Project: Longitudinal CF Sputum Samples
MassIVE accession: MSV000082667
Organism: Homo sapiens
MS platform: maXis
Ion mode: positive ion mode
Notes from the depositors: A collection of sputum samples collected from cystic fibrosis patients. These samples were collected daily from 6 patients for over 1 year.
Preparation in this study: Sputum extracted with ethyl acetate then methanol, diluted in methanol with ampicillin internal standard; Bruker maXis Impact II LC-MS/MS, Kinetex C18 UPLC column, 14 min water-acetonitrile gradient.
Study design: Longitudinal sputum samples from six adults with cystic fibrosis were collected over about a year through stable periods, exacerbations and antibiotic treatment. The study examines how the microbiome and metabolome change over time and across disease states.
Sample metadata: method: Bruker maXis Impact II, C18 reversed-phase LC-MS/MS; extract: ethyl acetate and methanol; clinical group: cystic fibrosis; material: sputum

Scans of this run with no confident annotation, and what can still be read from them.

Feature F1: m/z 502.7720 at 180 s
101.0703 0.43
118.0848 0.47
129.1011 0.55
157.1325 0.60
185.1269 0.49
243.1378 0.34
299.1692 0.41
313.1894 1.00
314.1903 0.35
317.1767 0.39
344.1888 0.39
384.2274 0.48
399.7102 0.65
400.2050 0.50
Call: Fragments with one fitting formula: 101.0703 C4H9N2O+. No confident formula. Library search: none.

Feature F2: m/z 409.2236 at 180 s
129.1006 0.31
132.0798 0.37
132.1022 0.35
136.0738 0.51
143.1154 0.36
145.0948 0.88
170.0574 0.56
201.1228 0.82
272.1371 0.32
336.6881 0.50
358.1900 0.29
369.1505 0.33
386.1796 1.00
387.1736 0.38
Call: Fragments with one fitting formula: 132.0798 C9H10N+. No confident formula. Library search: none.

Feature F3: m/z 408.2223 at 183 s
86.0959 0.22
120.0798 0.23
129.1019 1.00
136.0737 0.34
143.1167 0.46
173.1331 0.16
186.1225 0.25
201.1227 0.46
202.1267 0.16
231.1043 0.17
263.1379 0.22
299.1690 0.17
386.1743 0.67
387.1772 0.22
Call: Fragments with one fitting formula: 129.1019 C6H13N2O+, 120.0798 C8H10N+, 86.0959 C5H12N+. No confident formula. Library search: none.
